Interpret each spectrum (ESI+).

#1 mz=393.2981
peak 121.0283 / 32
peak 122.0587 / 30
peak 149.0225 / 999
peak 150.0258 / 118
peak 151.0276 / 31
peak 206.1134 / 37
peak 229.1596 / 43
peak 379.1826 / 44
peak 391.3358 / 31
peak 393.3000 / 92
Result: Ion formula probably C22H42NaO4+. This scan alone may not settle the call. tR 659 s.

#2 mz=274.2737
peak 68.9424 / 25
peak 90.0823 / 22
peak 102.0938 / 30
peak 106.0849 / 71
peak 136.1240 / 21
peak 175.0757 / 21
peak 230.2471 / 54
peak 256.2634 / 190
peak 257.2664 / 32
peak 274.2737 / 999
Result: Losses from the precursor: H2O to 256.2634. Ion formula probably C16H36NO2+. (p = 0.85). tR 839 s.
Ranked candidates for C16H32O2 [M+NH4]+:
- Palmitic acid, CCCCCCCCCCCCCCCC(=O)O (0.10)
- other (0.90)

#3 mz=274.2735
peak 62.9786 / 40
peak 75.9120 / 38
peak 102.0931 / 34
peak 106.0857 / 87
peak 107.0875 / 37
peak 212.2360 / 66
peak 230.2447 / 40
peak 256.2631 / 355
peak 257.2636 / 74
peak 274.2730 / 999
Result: Losses from the precursor: H2O to 256.2631. Ion formula probably C16H36NO2+. (p = 0.85). tR 1080 s.

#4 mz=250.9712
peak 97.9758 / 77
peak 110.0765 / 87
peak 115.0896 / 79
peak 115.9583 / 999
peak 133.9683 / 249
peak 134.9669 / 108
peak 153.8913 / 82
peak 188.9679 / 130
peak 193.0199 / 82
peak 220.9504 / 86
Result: Tentative formulas, best first: C7H8ClN2O2S2+ (54% of fragment height). tR 995 s.

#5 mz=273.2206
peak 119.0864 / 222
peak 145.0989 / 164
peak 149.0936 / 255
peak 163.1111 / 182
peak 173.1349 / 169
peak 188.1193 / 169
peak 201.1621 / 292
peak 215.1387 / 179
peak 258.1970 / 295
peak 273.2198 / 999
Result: Composition C19H29O+; not identified further. tR 1139 s.

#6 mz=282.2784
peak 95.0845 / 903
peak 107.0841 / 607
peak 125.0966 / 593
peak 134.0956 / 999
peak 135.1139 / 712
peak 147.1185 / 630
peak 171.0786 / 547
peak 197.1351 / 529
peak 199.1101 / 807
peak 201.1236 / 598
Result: Ion formula probably C18H36NO+. Much of the strong signal is not assigned to this ion. tR 655 s.

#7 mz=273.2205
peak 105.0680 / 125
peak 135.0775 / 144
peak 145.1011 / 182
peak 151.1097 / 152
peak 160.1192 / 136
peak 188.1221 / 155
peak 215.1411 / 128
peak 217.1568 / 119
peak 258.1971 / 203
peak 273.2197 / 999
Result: Losses from the precursor: C4H8 to 217.1568. Ion formula probably C19H29O+. tR 656 s.

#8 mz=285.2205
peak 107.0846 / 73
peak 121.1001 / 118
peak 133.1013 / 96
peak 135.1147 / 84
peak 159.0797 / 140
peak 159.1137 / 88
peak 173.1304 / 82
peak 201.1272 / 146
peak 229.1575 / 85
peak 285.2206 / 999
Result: Losses from the precursor: C4H8 to 229.1575. Ion formula probably C20H29O+. (p = 0.85). tR 1129 s.
Ranked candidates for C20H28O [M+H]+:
- 3,4-didehydro retinol, CC(C=CC1=C(C)C=CCC1(C)C)=CC=CC(C)=CCO (0.13)
- other (0.87)

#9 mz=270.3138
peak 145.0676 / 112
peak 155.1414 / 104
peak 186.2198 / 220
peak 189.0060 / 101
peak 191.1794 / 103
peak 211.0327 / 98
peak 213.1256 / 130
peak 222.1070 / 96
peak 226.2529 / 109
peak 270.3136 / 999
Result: Ion formula probably C18H40N+. tR 1093 s.

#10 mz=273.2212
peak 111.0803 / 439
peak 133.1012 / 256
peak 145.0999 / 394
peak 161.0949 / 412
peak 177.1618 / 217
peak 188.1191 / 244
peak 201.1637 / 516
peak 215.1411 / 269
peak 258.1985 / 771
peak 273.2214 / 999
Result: Ion formula probably C19H29O+. (p = 0.81). tR 899 s.

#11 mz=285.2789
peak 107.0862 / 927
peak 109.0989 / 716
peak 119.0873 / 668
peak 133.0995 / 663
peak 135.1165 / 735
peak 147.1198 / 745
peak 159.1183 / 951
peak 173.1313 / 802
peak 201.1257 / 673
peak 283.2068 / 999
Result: Ion formula probably C18H37O2+. This scan alone may not settle the call. Much of the strong signal is not assigned to this ion. tR 886 s.

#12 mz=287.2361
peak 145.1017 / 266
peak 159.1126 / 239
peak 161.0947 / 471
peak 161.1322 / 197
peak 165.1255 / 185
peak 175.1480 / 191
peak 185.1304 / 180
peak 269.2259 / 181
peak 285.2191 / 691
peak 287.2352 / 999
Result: Losses from the precursor: H2O to 269.2259. Composition C20H31O+; not identified further. (p = 1.00). tR 1133 s.

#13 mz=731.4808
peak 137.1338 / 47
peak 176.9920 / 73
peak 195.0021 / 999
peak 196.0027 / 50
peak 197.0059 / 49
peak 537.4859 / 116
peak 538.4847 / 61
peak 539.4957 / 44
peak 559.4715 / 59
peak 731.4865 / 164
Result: Ion formula probably C37H73NaO10P+. tR 894 s.

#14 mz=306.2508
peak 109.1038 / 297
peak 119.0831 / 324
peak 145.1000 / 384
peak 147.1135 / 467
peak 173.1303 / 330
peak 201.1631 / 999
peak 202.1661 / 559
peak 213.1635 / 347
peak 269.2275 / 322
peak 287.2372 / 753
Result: Ion formula probably C20H33O2+. What was isolated is the M+1 isotope of that ion. tR 878 s.

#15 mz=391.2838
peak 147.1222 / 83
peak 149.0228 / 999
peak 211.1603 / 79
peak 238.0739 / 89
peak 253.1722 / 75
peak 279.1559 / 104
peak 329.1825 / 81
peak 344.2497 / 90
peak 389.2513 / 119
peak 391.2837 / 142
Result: Ion formula probably C24H39O4+. (p = 0.85). tR 903 s.
Ranked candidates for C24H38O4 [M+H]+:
- 2-O-octan-3-yl 1-O-octyl benzene-1,2-dicarboxylate, CCCCCCCCOC(=O)c1ccccc1C(=O)OC(CC)CCCCC (0.05)
- Di-n-2-propylpentylphthalate, CCCC(CCC)COC(=O)c1ccccc1C(=O)OCC(CCC)CCC (0.05)
- dioctan-4-yl benzene-1,2-dicarboxylate, CCCCC(CCC)OC(=O)c1ccccc1C(=O)OC(CCC)CCCC (0.03)
- other (0.87)

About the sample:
Acquired on: maXis
Run type: blank
Study: Cave Bacteria Metabolic Profiling
